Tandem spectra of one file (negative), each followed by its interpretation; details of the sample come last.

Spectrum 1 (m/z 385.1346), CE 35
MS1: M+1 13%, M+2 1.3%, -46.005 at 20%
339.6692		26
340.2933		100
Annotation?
Best ion formula, uncertain: C14H25O12-. This ion alone may not settle the call. Some main peaks are unassigned, so the spectrum may be mixed. Retention time: 24.2 min.

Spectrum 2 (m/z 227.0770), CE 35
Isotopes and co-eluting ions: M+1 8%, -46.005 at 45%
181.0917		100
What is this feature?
Best ion formula, uncertain: C7H15O8-. This ion alone may not settle the call. Some main peaks are unassigned, so the spectrum may be mixed. Retention time: 24.2 min.

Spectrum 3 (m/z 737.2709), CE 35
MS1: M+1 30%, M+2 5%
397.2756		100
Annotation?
Ranked ion formulas (unconfirmed): C41H41N2O11-, score 0.18. Retention time: 25.1 min.

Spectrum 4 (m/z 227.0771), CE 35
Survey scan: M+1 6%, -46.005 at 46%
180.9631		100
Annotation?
Best ion formula, uncertain: C7H15O8-. This ion alone may not settle the call. Some main peaks are unassigned, so the spectrum may be mixed. Retention time: 24.0 min.

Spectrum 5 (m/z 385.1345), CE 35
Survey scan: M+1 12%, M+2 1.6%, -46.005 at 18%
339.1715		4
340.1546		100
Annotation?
Best ion formula, uncertain: C14H25O12-. This ion alone may not settle the call. Some main peaks are unassigned, so the spectrum may be mixed. Retention time: 23.5 min.

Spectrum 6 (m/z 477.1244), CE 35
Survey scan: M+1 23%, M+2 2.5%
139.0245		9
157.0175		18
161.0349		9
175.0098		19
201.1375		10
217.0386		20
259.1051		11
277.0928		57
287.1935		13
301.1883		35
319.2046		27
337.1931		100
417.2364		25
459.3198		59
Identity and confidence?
Best ion formula, uncertain: C19H25O14-. Some main peaks are unassigned, so the spectrum may be mixed. Retention time: 24.4 min.

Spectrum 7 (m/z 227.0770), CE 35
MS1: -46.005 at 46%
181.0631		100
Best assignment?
Best ion formula, uncertain: C7H15O8-. This ion alone may not settle the call. Some main peaks are unassigned, so the spectrum may be mixed. Retention time: 24.2 min.

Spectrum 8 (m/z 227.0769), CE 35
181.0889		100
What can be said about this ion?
Best ion formula, uncertain: C7H15O8-. This ion alone may not settle the call. Some main peaks are unassigned, so the spectrum may be mixed. The spectrum may be mixed. Retention time: 24.1 min.

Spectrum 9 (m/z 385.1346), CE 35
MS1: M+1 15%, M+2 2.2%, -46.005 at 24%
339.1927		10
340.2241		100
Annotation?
Best ion formula, uncertain: C14H25O12-. This ion alone may not settle the call. Some main peaks are unassigned, so the spectrum may be mixed. Retention time: 24.2 min.

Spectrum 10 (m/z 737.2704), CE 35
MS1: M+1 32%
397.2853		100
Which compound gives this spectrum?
Ranked ion formulas (unconfirmed): C41H41N2O11-, score 0.26. Retention time: 25.2 min.

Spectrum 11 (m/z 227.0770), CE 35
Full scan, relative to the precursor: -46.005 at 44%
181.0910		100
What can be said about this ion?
Ion formula C7H15O8-; adduct and structure open. This ion alone may not settle the call. Some main peaks are unassigned, so the spectrum may be mixed. Retention time: 24.0 min.

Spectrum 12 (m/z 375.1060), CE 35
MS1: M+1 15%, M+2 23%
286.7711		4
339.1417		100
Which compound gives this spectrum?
Best ion formula, uncertain: C13H24ClO10-. This ion alone may not settle the call. Some main peaks are unassigned, so the spectrum may be mixed. Retention time: 23.5 min.

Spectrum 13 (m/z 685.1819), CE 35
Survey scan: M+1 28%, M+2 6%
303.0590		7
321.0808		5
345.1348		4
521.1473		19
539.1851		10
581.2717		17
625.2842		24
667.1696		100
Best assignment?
Ranked ion formulas (unconfirmed): C39H29N2O10-, score 0.64. The first would be C39H30N2O10 as [M-H]-. Under C39H29N2O10-: peaks explained: 667.1696 C39H27N2O9-, 539.1851 C36H27O5-. Retention time: 24.4 min.

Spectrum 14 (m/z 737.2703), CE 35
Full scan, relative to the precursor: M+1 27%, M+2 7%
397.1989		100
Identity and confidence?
Ranked ion formulas (unconfirmed): C41H41N2O11-, score 0.12. Retention time: 25.1 min.

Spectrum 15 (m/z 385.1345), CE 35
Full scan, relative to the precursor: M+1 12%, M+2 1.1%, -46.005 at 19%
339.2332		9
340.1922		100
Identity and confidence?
Best ion formula, uncertain: C14H25O12-. This ion alone may not settle the call. Some main peaks are unassigned, so the spectrum may be mixed. Retention time: 23.5 min.

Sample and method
Listed for the study as a whole: Petroselinum crispum, blank sample
MS platform: LTQ-FT (Thermo Fisher Scientific)
Sample metadata: treatment: cultivation shelf grown; cultivar: Paramount; organism: Petroselinum crispum
Dataset: LC-MS analysis of parsley
